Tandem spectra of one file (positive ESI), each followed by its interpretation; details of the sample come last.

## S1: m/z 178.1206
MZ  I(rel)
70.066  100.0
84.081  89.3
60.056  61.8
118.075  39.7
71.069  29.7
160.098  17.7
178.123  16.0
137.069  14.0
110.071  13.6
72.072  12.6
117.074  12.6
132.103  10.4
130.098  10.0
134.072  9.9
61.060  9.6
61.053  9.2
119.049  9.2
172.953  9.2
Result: Likely formula C11H15NO ([M+H]+, ion C11H16NO+). RT = 0.2 min.
Peak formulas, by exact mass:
m/z 70.066 C4H8N+
m/z 84.081 C5H10N+ loss of C6H6O
m/z 119.049 C8H7O+ loss of C3H9N
m/z 178.123 C11H16NO+ (precursor)

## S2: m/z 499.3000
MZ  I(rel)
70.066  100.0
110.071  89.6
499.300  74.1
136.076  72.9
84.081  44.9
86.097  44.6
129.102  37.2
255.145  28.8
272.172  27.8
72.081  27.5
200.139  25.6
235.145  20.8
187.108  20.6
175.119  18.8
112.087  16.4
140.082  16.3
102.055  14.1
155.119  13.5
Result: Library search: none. Formula: undetermined. Small ions: 155.119 C8H15N2O+, 140.082 C6H10N3O+, 136.076 C8H10NO+, 112.087 C5H10N3+, 110.071 C5H8N3+, 102.055 C4H8NO2+, 86.097 C5H12N+, 84.081 C5H10N+, 72.081 C4H10N+, 70.066 C4H8N+. Often a marker: 136.076 (tyrosine immonium), 110.071 (histidine immonium), 86.097 (leucine or isoleucine immonium); isomers are possible. RT = 0.5 min

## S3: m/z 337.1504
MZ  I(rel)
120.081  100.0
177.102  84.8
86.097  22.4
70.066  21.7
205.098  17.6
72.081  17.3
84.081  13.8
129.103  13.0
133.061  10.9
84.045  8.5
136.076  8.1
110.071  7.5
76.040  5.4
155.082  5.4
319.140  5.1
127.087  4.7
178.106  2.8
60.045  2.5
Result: Tentatively NCC(=O)NC(Cc1ccccc1)C(=O)NCC(=O)NCC(=O)O or a related isomer (C15H20N4O5, [M+H]+). RT = 0.8 min.
Structure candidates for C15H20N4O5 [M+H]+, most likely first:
0.52 NCC(=O)NC(Cc1ccccc1)C(=O)NCC(=O)NCC(=O)O
0.48 something else
Peak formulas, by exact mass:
m/z 70.066 C4H8N+
m/z 72.081 C4H10N+
m/z 76.040 C2H6NO2+
m/z 84.045 C4H6NO+
m/z 84.081 C5H10N+
m/z 86.097 C5H12N+
m/z 110.071 C5H8N3+
m/z 120.081 C8H10N+
m/z 127.087 C6H11N2O+
m/z 133.061 C4H9N2O3+
m/z 136.076 C8H10NO+
m/z 155.082 C7H11N2O2+
m/z 177.102 C10H13N2O+
m/z 205.098 C11H13N2O2+
m/z 319.140 C15H19N4O4+ loss of H2O

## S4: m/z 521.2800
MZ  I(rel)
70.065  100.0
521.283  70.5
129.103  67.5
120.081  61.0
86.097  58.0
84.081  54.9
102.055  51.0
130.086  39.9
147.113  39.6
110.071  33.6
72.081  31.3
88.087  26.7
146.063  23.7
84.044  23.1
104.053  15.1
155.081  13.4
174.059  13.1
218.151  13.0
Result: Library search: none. Ranked ion formulas (unconfirmed): C26H41N4O5S+ (score 0.08, explains 100%). Small ions: 147.113 C6H15N2O2+, 130.086 C6H12NO2+, 120.081 C8H10N+, 110.071 C5H8N3+, 102.055 C4H8NO2+, 88.087 C3H10N3+, 86.097 C5H12N+, 84.081 C5H10N+, 84.044 C4H6NO+, 72.081 C4H10N+, 70.065 C4H8N+. Often a marker: 120.081 (phenylalanine immonium), 110.071 (histidine immonium), 86.097 (leucine or isoleucine immonium); isomers are possible. RT = 0.8 min

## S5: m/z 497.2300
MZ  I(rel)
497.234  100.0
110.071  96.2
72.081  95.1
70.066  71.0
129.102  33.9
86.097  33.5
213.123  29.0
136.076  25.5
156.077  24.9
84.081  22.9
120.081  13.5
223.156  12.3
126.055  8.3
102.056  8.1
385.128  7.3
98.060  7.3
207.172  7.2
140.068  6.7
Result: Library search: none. Formula: undetermined. Small ions: 156.077 C6H10N3O2+, 136.076 C8H10NO+, 126.055 C6H8NO2+, 120.081 C8H10N+, 110.071 C5H8N3+, 102.056 C4H8NO2+, 98.060 C5H8NO+, 86.097 C5H12N+, 84.081 C5H10N+, 72.081 C4H10N+, 70.066 C4H8N+. Often a marker: 136.076 (tyrosine immonium), 110.071 (histidine immonium), 86.097 (leucine or isoleucine immonium); isomers are possible. RT = 0.8 min

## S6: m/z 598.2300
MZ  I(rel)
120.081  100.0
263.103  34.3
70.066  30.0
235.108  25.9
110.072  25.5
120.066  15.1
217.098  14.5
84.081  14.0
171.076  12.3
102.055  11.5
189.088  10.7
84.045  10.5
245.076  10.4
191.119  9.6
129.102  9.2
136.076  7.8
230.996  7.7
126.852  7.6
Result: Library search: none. Formula: undetermined. Small ions: 171.076 C7H11N2O3+, 120.081 C8H10N+, 120.066 C4H10NO3+, 110.072 C5H8N3+, 102.055 C4H8NO2+, 84.081 C5H10N+, 84.045 C4H6NO+, 70.066 C4H8N+. Often a marker: 120.081 (phenylalanine immonium), 110.072 (histidine immonium), 70.066 (proline immonium); isomers are possible. RT = 0.9 min

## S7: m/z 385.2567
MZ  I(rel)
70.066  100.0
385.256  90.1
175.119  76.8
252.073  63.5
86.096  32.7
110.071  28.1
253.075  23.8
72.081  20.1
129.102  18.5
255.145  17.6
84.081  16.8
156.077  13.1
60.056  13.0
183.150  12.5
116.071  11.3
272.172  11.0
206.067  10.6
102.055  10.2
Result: Likely formula C17H32N6O4 ([M+H]+, ion C17H33N6O4+). RT = 1.1 min.
Peak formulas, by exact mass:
m/z 70.066 C4H8N+
m/z 72.081 C4H10N+
m/z 84.081 C5H10N+
m/z 86.096 C5H12N+
m/z 102.055 C4H8NO2+
m/z 110.071 C5H8N3+
m/z 116.071 C5H10NO2+
m/z 156.077 C6H10N3O2+
m/z 175.119 C6H15N4O2+
m/z 183.150 C10H19N2O+
m/z 206.067 C8H8N5O2+
m/z 255.145 C11H19N4O3+
m/z 272.172 C11H22N5O3+
m/z 385.256 C17H33N6O4+ (precursor)

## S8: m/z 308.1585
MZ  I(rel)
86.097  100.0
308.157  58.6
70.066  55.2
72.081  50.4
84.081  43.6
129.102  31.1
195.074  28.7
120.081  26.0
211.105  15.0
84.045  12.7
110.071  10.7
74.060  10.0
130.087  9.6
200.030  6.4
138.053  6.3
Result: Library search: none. Ranked ion formulas (unconfirmed): C13H23N3NaO4+ (score 0.11, explains 96%). Small ions: 130.087 C6H12NO2+, 120.081 C8H10N+, 110.071 C5H8N3+, 86.097 C5H12N+, 84.081 C5H10N+, 84.045 C4H6NO+, 74.060 C3H8NO+, 72.081 C4H10N+, 70.066 C4H8N+. Often a marker: 120.081 (phenylalanine immonium), 86.097 (leucine or isoleucine immonium), 84.081 (lysine or pipecolate immonium); isomers are possible. RT = 1.5 min

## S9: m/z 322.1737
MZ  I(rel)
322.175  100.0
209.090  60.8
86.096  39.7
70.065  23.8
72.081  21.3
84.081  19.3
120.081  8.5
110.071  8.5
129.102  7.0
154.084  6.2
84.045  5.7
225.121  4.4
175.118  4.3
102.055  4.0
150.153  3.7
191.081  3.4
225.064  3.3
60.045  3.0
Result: Best ion formula, uncertain: C14H25N3NaO4+. RT = 1.5 min.
Peak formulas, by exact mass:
m/z 60.045 C2H6NO+
m/z 70.065 C4H8N+
m/z 72.081 C4H10N+
m/z 84.045 C4H6NO+
m/z 84.081 C5H10N+
m/z 86.096 C5H12N+
m/z 102.055 C4H8NO2+
m/z 110.071 C5H8N3+
m/z 120.081 C8H10N+
m/z 154.084 C6H13NNaO2+
m/z 209.090 C8H14N2NaO3+
m/z 225.121 C9H18N2NaO3+ loss of C5H7NO
m/z 322.175 C14H25N3NaO4+ (precursor)

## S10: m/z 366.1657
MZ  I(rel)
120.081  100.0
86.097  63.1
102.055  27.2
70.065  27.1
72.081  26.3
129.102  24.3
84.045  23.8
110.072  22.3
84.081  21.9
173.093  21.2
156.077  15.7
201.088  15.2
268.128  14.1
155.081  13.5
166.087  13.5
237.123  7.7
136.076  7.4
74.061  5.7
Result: Tentatively Glu-Ala-Phe, CC(NC(=O)C(N)CCC(=O)O)C(=O)NC(Cc1ccccc1)C(=O)O or a related isomer (C17H23N3O6, [M+H]+). RT = 1.6 min.
Structure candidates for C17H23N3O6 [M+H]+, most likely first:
0.42 Glu-Ala-Phe, CC(NC(=O)C(N)CCC(=O)O)C(=O)NC(Cc1ccccc1)C(=O)O
0.58 something else
Peak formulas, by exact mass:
m/z 70.065 C4H8N+
m/z 72.081 C4H10N+
m/z 74.061 C3H8NO+
m/z 84.045 C4H6NO+
m/z 84.081 C5H10N+
m/z 86.097 C5H12N+
m/z 102.055 C4H8NO2+
m/z 110.072 C5H8N3+
m/z 120.081 C8H10N+
m/z 136.076 C8H10NO+
m/z 155.081 C7H11N2O2+
m/z 156.077 C6H10N3O2+
m/z 166.087 C9H12NO2+
m/z 173.093 C7H13N2O3+
m/z 201.088 C8H13N2O4+
m/z 237.123 C12H17N2O3+

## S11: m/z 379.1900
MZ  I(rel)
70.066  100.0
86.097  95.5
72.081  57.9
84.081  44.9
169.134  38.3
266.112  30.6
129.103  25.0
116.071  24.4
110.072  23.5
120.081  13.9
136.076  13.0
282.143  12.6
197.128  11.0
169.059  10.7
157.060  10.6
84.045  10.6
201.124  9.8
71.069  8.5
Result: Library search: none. Ranked ion formulas (unconfirmed): C16H31N2O6S+ (score 0.17, explains 80%). Small ions: 169.134 C9H17N2O+, 157.060 C6H9N2O3+, 136.076 C8H10NO+, 120.081 C8H10N+, 116.071 C5H10NO2+, 110.072 C5H8N3+, 86.097 C5H12N+, 84.081 C5H10N+, 84.045 C4H6NO+, 72.081 C4H10N+, 70.066 C4H8N+. Often a marker: 110.072 (histidine immonium), 86.097 (leucine or isoleucine immonium), 84.081 (lysine or pipecolate immonium); isomers are possible. RT = 1.6 min

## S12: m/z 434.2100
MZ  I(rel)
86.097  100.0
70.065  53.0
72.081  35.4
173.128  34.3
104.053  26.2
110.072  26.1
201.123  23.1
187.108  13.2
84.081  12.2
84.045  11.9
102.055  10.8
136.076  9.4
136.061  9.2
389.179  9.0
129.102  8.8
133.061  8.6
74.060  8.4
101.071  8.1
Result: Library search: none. Ranked ion formulas (unconfirmed): C22H32N3O4S+ (score 0.09, explains 96%). Small ions: 173.128 C8H17N2O2+, 136.076 C8H10NO+, 110.072 C5H8N3+, 102.055 C4H8NO2+, 101.071 C4H9N2O+, 86.097 C5H12N+, 84.081 C5H10N+, 84.045 C4H6NO+, 74.060 C3H8NO+, 72.081 C4H10N+, 70.065 C4H8N+. Often a marker: 110.072 (histidine immonium), 86.097 (leucine or isoleucine immonium), 70.065 (proline immonium); isomers are possible. RT = 1.7 min

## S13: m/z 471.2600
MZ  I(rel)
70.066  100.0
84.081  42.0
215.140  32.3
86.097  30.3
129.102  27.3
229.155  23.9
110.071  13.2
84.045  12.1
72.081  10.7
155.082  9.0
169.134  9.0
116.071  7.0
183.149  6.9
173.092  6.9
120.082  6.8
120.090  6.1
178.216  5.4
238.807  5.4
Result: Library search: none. Ranked ion formulas (unconfirmed): C25H35N4O5+ (score 0.22, explains 88%). Small ions: 173.092 C7H13N2O3+, 169.134 C9H17N2O+, 155.082 C7H11N2O2+, 120.082 C8H10N+, 116.071 C5H10NO2+, 110.071 C5H8N3+, 86.097 C5H12N+, 84.081 C5H10N+, 84.045 C4H6NO+, 72.081 C4H10N+, 70.066 C4H8N+. Often a marker: 86.097 (leucine or isoleucine immonium), 84.081 (lysine or pipecolate immonium), 70.066 (proline immonium); isomers are possible. RT = 1.7 min

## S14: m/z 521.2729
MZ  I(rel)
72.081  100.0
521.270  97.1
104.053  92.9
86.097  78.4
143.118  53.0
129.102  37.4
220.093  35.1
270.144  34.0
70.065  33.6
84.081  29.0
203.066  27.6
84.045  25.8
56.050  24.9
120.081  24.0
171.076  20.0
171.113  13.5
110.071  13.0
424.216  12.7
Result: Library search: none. Formula: undetermined. Small ions: 171.076 C7H11N2O3+, 143.118 C7H15N2O+, 120.081 C8H10N+, 110.071 C5H8N3+, 86.097 C5H12N+, 84.081 C5H10N+, 84.045 C4H6NO+, 72.081 C4H10N+, 70.065 C4H8N+, 56.050 C3H6N+. Often a marker: 120.081 (phenylalanine immonium), 86.097 (leucine or isoleucine immonium), 84.081 (lysine or pipecolate immonium); isomers are possible. RT = 1.9 min

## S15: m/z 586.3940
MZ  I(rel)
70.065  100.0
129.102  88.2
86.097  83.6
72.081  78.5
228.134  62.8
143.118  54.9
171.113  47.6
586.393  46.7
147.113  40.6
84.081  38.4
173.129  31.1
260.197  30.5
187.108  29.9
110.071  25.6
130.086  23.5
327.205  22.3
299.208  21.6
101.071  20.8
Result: Tentatively CCC(C)C(NC(=O)C(CC(C)C)NC(=O)CNC(=O)C(N)C(C)C)C(=O)NCC(=O)NC(CCCCN)C(=O)O or a related isomer (C27H51N7O7, [M+H]+). RT = 2.0 min.
Peak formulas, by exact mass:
m/z 70.065 C4H8N+
m/z 72.081 C4H10N+
m/z 84.081 C5H10N+
m/z 86.097 C5H12N+
m/z 101.071 C4H9N2O+
m/z 110.071 C5H8N3+
m/z 130.086 C6H12NO2+
m/z 143.118 C7H15N2O+
m/z 147.113 C6H15N2O2+
m/z 171.113 C8H15N2O2+
m/z 173.129 C8H17N2O2+
m/z 187.108 C8H15N2O3+
m/z 228.134 C10H18N3O3+
m/z 260.197 C12H26N3O3+
m/z 299.208 C14H27N4O3+
m/z 327.205 C17H29NO5+•
m/z 586.393 C27H52N7O7+ (precursor)

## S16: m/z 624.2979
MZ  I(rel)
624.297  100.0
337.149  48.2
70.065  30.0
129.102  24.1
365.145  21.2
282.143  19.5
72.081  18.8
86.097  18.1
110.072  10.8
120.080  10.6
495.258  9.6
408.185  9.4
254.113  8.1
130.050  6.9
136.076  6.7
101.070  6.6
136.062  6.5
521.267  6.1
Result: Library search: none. Formula: undetermined. Neutral losses: C5H7NO3 to 495.258. Small ions: 130.050 C5H8NO3+, 120.080 C8H10N+, 110.072 C5H8N3+, 101.070 C4H9N2O+, 86.097 C5H12N+, 72.081 C4H10N+, 70.065 C4H8N+. Often a marker: 120.080 (phenylalanine immonium), 110.072 (histidine immonium), 86.097 (leucine or isoleucine immonium); isomers are possible. RT = 2.0 min

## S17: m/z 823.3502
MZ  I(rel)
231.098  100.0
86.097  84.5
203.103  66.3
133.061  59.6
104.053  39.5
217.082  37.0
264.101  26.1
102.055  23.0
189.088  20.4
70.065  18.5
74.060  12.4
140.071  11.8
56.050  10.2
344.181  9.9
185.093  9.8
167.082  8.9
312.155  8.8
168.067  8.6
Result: Likely formula C32H54N8O15S ([M+H]+, ion C32H55N8O15S+). RT = 2.3 min.
Peak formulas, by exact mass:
m/z 56.050 C3H6N+
m/z 70.065 C4H8N+
m/z 74.060 C3H8NO+
m/z 86.097 C5H12N+
m/z 102.055 C4H8NO2+
m/z 104.053 C4H10NS+
m/z 133.061 C4H9N2O3+
m/z 140.071 C7H10NO2+
m/z 203.103 C8H15N2O4+
m/z 312.155 C14H22N3O5+
m/z 344.181 C15H26N3O6+

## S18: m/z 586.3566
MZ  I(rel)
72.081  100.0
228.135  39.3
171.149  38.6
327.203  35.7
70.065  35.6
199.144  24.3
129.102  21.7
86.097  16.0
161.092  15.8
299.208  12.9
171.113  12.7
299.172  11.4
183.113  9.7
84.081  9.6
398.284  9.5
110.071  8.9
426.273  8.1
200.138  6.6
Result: Likely formula C26H47N7O8 ([M+H]+, ion C26H48N7O8+). RT = 2.3 min.
Peak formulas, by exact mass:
m/z 70.065 C4H8N+
m/z 72.081 C4H10N+
m/z 84.081 C5H10N+
m/z 86.097 C5H12N+
m/z 110.071 C5H8N3+
m/z 161.092 C6H13N2O3+
m/z 171.113 C8H15N2O2+
m/z 171.149 C9H19N2O+
m/z 183.113 C9H15N2O2+
m/z 199.144 C10H19N2O2+
m/z 228.135 C10H18N3O3+
m/z 299.208 C14H27N4O3+
m/z 426.273 C20H36N5O5+

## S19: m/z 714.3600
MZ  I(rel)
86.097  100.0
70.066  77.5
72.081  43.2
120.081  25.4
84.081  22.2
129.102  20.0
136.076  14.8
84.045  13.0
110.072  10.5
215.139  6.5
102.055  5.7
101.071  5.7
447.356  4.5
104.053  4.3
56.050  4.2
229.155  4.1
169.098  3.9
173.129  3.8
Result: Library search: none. Ranked ion formulas (unconfirmed): C37H52N3O11+ (score 0.14, explains 92%). Small ions: 136.076 C8H10NO+, 120.081 C8H10N+, 102.055 C4H8NO2+, 101.071 C4H9N2O+, 86.097 C5H12N+, 84.081 C5H10N+, 84.045 C4H6NO+, 72.081 C4H10N+, 70.066 C4H8N+. Often a marker: 120.081 (phenylalanine immonium), 86.097 (leucine or isoleucine immonium), 84.081 (lysine or pipecolate immonium); isomers are possible. RT = 3.6 min

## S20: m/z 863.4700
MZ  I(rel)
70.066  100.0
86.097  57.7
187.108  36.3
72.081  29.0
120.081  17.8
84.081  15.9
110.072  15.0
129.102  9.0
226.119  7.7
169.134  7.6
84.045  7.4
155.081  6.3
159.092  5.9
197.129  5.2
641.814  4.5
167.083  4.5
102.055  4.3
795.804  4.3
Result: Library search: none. Formula: undetermined. Small ions: 169.134 C9H17N2O+, 159.092 C10H11N2+, 155.081 C7H11N2O2+, 120.081 C8H10N+, 110.072 C5H8N3+, 86.097 C5H12N+, 84.081 C5H10N+, 84.045 C4H6NO+, 72.081 C4H10N+, 70.066 C4H8N+. Often a marker: 120.081 (phenylalanine immonium), 110.072 (histidine immonium), 86.097 (leucine or isoleucine immonium); isomers are possible. RT = 3.6 min

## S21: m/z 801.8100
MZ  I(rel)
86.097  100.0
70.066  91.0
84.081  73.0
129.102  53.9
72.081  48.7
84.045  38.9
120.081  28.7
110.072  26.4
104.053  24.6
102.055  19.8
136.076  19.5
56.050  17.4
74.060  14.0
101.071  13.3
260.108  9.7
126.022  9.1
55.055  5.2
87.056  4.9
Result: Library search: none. Formula: undetermined. Small ions: 136.076 C8H10NO+, 120.081 C8H10N+, 110.072 C5H8N3+, 102.055 C4H8NO2+, 101.071 C4H9N2O+, 86.097 C5H12N+, 84.081 C5H10N+, 84.045 C4H6NO+, 74.060 C3H8NO+, 72.081 C4H10N+, 70.066 C4H8N+, 56.050 C3H6N+, 55.055 C4H7+. Often a marker: 136.076 (tyrosine immonium), 120.081 (phenylalanine immonium), 110.072 (histidine immonium); isomers are possible. RT = 4.1 min

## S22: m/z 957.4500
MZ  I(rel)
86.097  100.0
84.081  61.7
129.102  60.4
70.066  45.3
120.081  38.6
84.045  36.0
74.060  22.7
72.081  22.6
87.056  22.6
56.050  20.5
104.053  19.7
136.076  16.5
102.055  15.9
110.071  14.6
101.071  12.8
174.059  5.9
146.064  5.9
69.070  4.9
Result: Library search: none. Formula: undetermined. Small ions: 136.076 C8H10NO+, 120.081 C8H10N+, 110.071 C5H8N3+, 102.055 C4H8NO2+, 101.071 C4H9N2O+, 87.056 C3H7N2O+, 86.097 C5H12N+, 84.081 C5H10N+, 84.045 C4H6NO+, 74.060 C3H8NO+, 72.081 C4H10N+, 70.066 C4H8N+, 56.050 C3H6N+. Often a marker: 136.076 (tyrosine immonium), 120.081 (phenylalanine immonium), 86.097 (leucine or isoleucine immonium); isomers are possible. RT = 4.3 min

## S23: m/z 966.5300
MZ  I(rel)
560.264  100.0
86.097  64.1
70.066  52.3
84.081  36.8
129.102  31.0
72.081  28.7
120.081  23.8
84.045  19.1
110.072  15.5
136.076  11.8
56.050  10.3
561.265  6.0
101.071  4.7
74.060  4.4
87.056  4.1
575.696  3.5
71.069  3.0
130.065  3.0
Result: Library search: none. Formula: undetermined. Small ions: 136.076 C8H10NO+, 120.081 C8H10N+, 86.097 C5H12N+, 84.081 C5H10N+, 84.045 C4H6NO+, 72.081 C4H10N+, 70.066 C4H8N+, 56.050 C3H6N+. Often a marker: 120.081 (phenylalanine immonium), 86.097 (leucine or isoleucine immonium), 84.081 (lysine or pipecolate immonium); isomers are possible. RT = 4.5 min

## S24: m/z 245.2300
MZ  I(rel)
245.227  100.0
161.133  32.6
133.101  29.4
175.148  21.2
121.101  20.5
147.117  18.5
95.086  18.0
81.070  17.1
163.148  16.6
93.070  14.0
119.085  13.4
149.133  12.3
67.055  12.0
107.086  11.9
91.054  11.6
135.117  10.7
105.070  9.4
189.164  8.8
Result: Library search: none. Formula: undetermined. RT = 5.7 min

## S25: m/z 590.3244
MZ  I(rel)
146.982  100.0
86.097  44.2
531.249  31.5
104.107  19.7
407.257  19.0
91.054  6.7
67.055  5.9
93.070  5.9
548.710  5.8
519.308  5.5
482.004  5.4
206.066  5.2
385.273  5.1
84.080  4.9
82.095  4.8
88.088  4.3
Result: A weak lead: LPC 22:6, C30H50NO7P, [M+Na]+. RT = 5.8 min.
Peak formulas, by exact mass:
m/z 67.055 C5H7+
m/z 84.080 C5H10N+
m/z 86.097 C5H12N+
m/z 91.054 C7H7+
m/z 93.070 C7H9+
m/z 104.107 C5H14NO+
m/z 146.982 C2H5NaO4P+
m/z 531.249 C27H41NaO7P+ loss of C3H9N

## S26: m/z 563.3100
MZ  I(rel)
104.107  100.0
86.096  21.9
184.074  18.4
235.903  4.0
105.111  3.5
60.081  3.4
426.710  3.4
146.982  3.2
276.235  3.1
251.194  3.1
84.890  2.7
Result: Best ion formula, uncertain: C26H48N2O9P+. This ion alone may not settle the call. RT = 6.0 min.
Peak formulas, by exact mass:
m/z 86.096 C5H12N+
m/z 104.107 C5H14NO+
m/z 184.074 C5H15NO4P+

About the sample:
Species: Mus musculus
MS platform: Q Exactive
Sample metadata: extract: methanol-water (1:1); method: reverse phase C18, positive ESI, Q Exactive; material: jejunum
Project: ABX 3D Mouse Plates 1-16
Accession: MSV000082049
